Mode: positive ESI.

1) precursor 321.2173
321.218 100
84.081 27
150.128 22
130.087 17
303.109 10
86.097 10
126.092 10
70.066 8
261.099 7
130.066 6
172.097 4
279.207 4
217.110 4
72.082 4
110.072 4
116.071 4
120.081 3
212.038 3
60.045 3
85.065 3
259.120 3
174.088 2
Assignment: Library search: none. Formula candidates: C18H29N2O3+ (78% of fragment height). Top candidate: [M+H]+ of C18H28N2O3. Assuming C18H29N2O3+: peaks explained: 279.207 C16H27N2O2+, 172.097 C8H14NO3+, 150.128 C10H16N+, 130.087 C6H12NO2+, 130.066 C9H8N+, 126.092 C7H12NO+, 120.081 C8H10N+, 116.071 C5H10NO2+, 86.097 C5H12N+, 85.065 C5H9O+, 84.081 C5H10N+, 72.082 C4H10N+, 70.066 C4H8N+, 60.045 C2H6NO+. Mass differences fit C2H2O to 279.207. Retention time: 9.3 min.

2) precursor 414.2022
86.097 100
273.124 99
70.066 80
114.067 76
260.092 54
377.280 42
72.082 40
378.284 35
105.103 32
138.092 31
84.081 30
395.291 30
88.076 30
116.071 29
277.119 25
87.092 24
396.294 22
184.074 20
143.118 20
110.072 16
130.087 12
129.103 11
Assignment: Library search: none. Formula candidates: C22H28N3O5+ (82% of fragment height). Fragments with one fitting formula: 116.071 C5H10NO2+, 114.067 C4H8N3O+, 110.072 C5H8N3+, 105.103 C4H13N2O+, 88.076 C4H10NO+, 87.092 C4H11N2+, 86.097 C5H12N+, 84.081 C5H10N+, 72.082 C4H10N+, 70.066 C4H8N+. Retention time: 9.3 min.

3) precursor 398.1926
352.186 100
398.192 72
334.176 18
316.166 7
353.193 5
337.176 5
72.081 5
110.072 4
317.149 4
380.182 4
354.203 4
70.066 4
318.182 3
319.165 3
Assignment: Ion formula probably C18H28N3O7+. (p = 0.64). Retention time: 9.3 min.
Fragment ions: 398.192 precursor; 352.186 C17H26N3O5+ loss of CH2O2; 337.176 C17H25N2O5+ loss of CH3NO2; 334.176 C17H24N3O4+ loss of CH2O2 + H2O; 316.166 C17H22N3O3+ loss of CH6O4; 110.072 C5H8N3+; 72.081 C4H10N+

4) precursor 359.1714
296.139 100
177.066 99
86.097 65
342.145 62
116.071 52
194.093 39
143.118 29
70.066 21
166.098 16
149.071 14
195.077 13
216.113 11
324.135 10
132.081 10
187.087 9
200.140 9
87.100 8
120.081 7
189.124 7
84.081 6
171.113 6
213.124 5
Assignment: Ion formula probably C18H23N4O4+. (p = 0.63). Retention time: 9.3 min.
Fragment ions: 342.145 C18H20N3O4+ loss of NH3; 324.135 C18H18N3O3+ loss of H2O + NH3; 296.139 C17H18N3O2+ loss of CH5NO2; 216.113 C12H14N3O+; 213.124 C10H17N2O3+; 200.140 C9H18N3O2+; 195.077 C9H11N2O3+; 194.093 C9H12N3O2+; 189.124 C8H17N2O3+; 187.087 C11H11N2O+; 177.066 C9H9N2O2+; 171.113 C8H15N2O2+; 166.098 C8H12N3O+; 149.071 C8H9N2O+; 143.118 C7H15N2O+; 132.081 C9H10N+; 120.081 C8H10N+; 116.071 C5H10NO2+; 86.097 C5H12N+; 84.081 C5H10N+; 70.066 C4H8N+

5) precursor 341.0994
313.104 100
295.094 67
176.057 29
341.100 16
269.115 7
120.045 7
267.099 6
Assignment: Tentatively Nc1nc2ncc(CN(C=O)c3ccc(C(=O)O)cc3)nc2c(=O)[nH]1 (C15H12N6O4, [M+H]+). (p = 0.56). Retention time: 9.3 min.
Structure candidates for C15H12N6O4 [M+H]+, most likely first: Nc1nc2ncc(CN(C=O)c3ccc(C(=O)O)cc3)nc2c(=O)[nH]1 56%; Nc1nc2ncc(CNc3ccc(C(=O)C(=O)O)cc3)nc2c(=O)[nH]1 5%; none of these 39%
Fragment ions: 341.100 precursor; 313.104 C14H13N6O3+ loss of CO; 295.094 C14H11N6O2+ loss of CH2O2; 269.115 C13H13N6O+ loss of C2O3; 267.099 C13H11N6O+ loss of C2H2O3; 176.057 C7H6N5O+; 120.045 C7H6NO+

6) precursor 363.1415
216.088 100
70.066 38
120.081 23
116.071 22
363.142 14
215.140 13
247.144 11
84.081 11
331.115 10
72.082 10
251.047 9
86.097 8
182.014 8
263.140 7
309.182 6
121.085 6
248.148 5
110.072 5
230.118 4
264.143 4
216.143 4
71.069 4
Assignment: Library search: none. No confident formula. Mass differences fit CH4O to 331.115. Fragments with one fitting formula: 120.081 C8H10N+, 116.071 C5H10NO2+, 86.097 C5H12N+, 84.081 C5H10N+, 72.082 C4H10N+, 70.066 C4H8N+. Retention time: 9.3 min.

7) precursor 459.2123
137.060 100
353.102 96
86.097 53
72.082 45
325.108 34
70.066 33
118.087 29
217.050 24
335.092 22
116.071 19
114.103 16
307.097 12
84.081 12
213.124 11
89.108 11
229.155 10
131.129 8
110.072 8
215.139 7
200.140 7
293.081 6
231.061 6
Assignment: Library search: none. No confident formula. Fragments with one fitting formula: 131.129 C5H15N4+, 118.087 C5H12NO2+, 116.071 C5H10NO2+, 114.103 C5H12N3+, 110.072 C5H8N3+, 89.108 C4H13N2+, 86.097 C5H12N+, 84.081 C5H10N+, 72.082 C4H10N+, 70.066 C4H8N+. Retention time: 9.3 min.

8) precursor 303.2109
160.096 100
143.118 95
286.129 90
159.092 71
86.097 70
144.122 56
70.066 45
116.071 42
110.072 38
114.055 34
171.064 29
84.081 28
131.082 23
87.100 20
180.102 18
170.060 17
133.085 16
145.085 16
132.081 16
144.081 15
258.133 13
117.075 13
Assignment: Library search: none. No confident formula. Fragments with one fitting formula: 131.082 C5H11N2O2+, 116.071 C5H10NO2+, 114.055 C5H8NO2+, 86.097 C5H12N+, 84.081 C5H10N+, 70.066 C4H8N+. Retention time: 9.3 min.

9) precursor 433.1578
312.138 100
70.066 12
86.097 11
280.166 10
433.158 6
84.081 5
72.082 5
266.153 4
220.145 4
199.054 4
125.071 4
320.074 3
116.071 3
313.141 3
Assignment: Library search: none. No confident formula. Fragments with one fitting formula: 86.097 C5H12N+, 70.066 C4H8N+. Retention time: 9.3 min.

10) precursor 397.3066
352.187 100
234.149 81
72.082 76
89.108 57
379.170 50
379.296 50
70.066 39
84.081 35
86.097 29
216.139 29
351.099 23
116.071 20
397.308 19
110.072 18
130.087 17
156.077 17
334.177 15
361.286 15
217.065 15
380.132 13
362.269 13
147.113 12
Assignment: Ion C22H41N2O4+, likely [M+H]+ of C22H40N2O4; structure open. (p = 0.80). Retention time: 9.3 min.
Fragment ions: 397.308 precursor; 379.296 C22H39N2O3+ loss of H2O; 362.269 C22H36NO3+ loss of H2O + NH3; 361.286 C22H37N2O2+ loss of 2 H2O; 216.139 C14H18NO+; 147.113 C6H15N2O2+; 130.087 C6H12NO2+; 116.071 C5H10NO2+; 89.108 C4H13N2+; 86.097 C5H12N+; 84.081 C5H10N+; 72.082 C4H10N+; 70.066 C4H8N+

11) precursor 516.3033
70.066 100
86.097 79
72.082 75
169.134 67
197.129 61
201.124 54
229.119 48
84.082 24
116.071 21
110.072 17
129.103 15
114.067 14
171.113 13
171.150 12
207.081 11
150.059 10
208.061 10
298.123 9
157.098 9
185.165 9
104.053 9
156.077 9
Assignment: Ion C23H42N5O8+, likely [M+H]+ of C23H41N5O8; structure open. A better scan would help confirm this. (p = 0.93). Retention time: 9.3 min.
Fragment ions: 229.119 C10H17N2O4+; 208.061 C10H10NO4+; 207.081 C15H11O+; 201.124 C9H17N2O3+; 197.129 C10H17N2O2+; 185.165 C10H21N2O+; 171.150 C9H19N2O+; 171.113 C8H15N2O2+; 169.134 C9H17N2O+; 157.098 C7H13N2O2+; 156.077 C6H10N3O2+; 129.103 C6H13N2O+; 116.071 C5H10NO2+; 114.067 C4H8N3O+; 110.072 C5H8N3+; 86.097 C5H12N+; 84.082 C5H10N+; 72.082 C4H10N+; 70.066 C4H8N+

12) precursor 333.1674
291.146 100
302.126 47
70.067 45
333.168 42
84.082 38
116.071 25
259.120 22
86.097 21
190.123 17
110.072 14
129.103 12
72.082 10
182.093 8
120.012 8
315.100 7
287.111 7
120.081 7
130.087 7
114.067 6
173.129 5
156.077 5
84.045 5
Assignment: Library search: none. No confident formula. Mass differences fit CH5N to 302.126. Fragments with one fitting formula: 156.077 C6H10N3O2+, 120.081 C8H10N+, 116.071 C5H10NO2+, 86.097 C5H12N+, 84.082 C5H10N+, 72.082 C4H10N+. Retention time: 9.4 min.

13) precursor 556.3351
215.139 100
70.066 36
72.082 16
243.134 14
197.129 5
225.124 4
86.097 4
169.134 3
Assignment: Ion formula probably C26H46N5O8+. (p = 0.85). Retention time: 9.4 min.
Fragment ions: 243.134 C11H19N2O4+; 225.124 C11H17N2O3+; 215.139 C10H19N2O3+; 197.129 C10H17N2O2+; 72.082 C4H10N+; 70.066 C4H8N+

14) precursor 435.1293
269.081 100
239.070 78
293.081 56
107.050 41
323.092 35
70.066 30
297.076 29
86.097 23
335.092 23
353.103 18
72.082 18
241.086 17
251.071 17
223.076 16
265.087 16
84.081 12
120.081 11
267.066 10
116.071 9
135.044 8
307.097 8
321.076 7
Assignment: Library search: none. No confident formula. Fragments with one fitting formula: 120.081 C8H10N+, 116.071 C5H10NO2+, 107.050 C7H7O+, 86.097 C5H12N+, 84.081 C5H10N+, 72.082 C4H10N+, 70.066 C4H8N+. Retention time: 9.4 min.

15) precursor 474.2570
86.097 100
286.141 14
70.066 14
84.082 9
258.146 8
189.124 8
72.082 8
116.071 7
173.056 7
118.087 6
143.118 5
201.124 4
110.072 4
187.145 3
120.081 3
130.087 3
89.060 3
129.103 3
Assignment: Ion C20H36N5O8+, likely [M+H]+ of C20H35N5O8; structure open. (p = 0.87). Retention time: 9.4 min.
Fragment ions: 286.141 C12H20N3O5+; 258.146 C11H20N3O4+; 201.124 C9H17N2O3+; 189.124 C8H17N2O3+; 173.056 C6H9N2O4+; 143.118 C7H15N2O+; 118.087 C5H12NO2+; 116.071 C5H10NO2+; 86.097 C5H12N+; 84.082 C5H10N+; 72.082 C4H10N+; 70.066 C4H8N+

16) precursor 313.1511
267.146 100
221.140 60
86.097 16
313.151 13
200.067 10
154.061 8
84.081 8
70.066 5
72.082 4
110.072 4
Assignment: Ion formula probably C13H21N4O5+. Class: Carboxylic acids and derivatives. (p = 0.68). Retention time: 9.4 min.
Fragment ions: 313.151 precursor; 267.146 C12H19N4O3+ loss of CH2O2; 200.067 C7H10N3O4+; 154.061 C6H8N3O2+; 86.097 C5H12N+; 84.081 C5H10N+; 72.082 C4H10N+; 70.066 C4H8N+

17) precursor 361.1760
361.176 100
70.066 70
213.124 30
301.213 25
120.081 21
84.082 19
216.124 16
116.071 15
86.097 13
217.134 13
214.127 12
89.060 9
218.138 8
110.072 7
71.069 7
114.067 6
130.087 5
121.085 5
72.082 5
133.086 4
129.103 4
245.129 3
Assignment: Ion C19H25N2O5+, likely [M+H]+ of C19H24N2O5; structure open. (p = 0.76). Retention time: 9.4 min.
Fragment ions: 361.176 precursor; 245.129 C14H17N2O2+; 217.134 C13H17N2O+; 216.124 C10H18NO4+; 213.124 C10H17N2O3+; 130.087 C6H12NO2+; 129.103 C6H13N2O+; 120.081 C8H10N+; 116.071 C5H10NO2+; 86.097 C5H12N+; 84.082 C5H10N+; 72.082 C4H10N+; 70.066 C4H8N+

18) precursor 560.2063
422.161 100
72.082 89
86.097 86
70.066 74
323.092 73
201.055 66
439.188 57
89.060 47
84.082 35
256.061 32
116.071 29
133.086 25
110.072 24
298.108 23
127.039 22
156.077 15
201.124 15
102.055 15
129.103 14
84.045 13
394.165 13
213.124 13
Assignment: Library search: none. No confident formula. Fragments with one fitting formula: 156.077 C6H10N3O2+, 116.071 C5H10NO2+, 102.055 C4H8NO2+, 89.060 C4H9O2+, 86.097 C5H12N+, 84.082 C5H10N+, 84.045 C4H6NO+, 72.082 C4H10N+, 70.066 C4H8N+. Retention time: 9.4 min.

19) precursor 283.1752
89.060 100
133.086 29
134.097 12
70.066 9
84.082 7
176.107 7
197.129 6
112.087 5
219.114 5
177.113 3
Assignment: Tentatively Hexaethylene glycol, OCCOCCOCCOCCOCCOCCO (C12H26O7, [M+H]+). A better scan would help confirm this. (p = 0.54). Retention time: 9.4 min.
Structure candidates for C12H26O7 [M+H]+, most likely first: Hexaethylene glycol, OCCOCCOCCOCCOCCOCCO 54%; none of these 46%
Fragment ions: 133.086 C6H13O3+; 89.060 C4H9O2+

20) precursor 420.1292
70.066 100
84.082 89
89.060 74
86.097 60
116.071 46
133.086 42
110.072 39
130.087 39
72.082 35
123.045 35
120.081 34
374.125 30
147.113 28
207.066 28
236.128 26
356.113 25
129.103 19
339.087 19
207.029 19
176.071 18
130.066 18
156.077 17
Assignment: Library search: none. No confident formula. Mass differences fit CH2O2 to 374.125, CH2O2 + H2O to 356.113. Fragments with one fitting formula: 156.077 C6H10N3O2+, 147.113 C6H15N2O2+, 130.066 C9H8N+, 120.081 C8H10N+, 116.071 C5H10NO2+, 89.060 C4H9O2+, 86.097 C5H12N+, 84.082 C5H10N+, 72.082 C4H10N+, 70.066 C4H8N+. Retention time: 9.4 min.

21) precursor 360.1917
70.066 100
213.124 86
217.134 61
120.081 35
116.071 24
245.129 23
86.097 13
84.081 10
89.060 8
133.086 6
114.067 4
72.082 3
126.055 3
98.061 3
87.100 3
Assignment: Likely Phe-Pro-Pro, NC(Cc1ccccc1)C(=O)N1CCCC1C(=O)N1CCCC1C(=O)O or a close isomer (C19H25N3O4, [M+H]+). Class: Polypeptides. (p = 0.72). Retention time: 9.4 min.
Structure candidates for C19H25N3O4 [M+H]+, most likely first: Phe-Pro-Pro, NC(Cc1ccccc1)C(=O)N1CCCC1C(=O)N1CCCC1C(=O)O 72%; none of these 28%
Fragment ions: 245.129 C14H17N2O2+; 217.134 C13H17N2O+; 213.124 C10H17N2O3+; 120.081 C8H10N+; 116.071 C5H10NO2+; 86.097 C5H12N+; 84.081 C5H10N+; 70.066 C4H8N+

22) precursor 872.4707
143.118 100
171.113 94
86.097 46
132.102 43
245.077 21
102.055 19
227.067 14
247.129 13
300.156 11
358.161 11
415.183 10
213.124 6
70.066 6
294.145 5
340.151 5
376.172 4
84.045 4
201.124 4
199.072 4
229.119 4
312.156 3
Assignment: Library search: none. No confident formula. Fragments with one fitting formula: 102.055 C4H8NO2+, 86.097 C5H12N+, 70.066 C4H8N+. Retention time: 9.4 min.

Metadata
Source given for the study: C57BL/6
Mass spectrometer: Q-Exactive
Preparation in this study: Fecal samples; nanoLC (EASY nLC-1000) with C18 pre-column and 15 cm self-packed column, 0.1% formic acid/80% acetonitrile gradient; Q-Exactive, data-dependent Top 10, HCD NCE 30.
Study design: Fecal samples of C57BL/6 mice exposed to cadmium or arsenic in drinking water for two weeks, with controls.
This injection: method: nanoLC Q-Exactive positive DDA
Study: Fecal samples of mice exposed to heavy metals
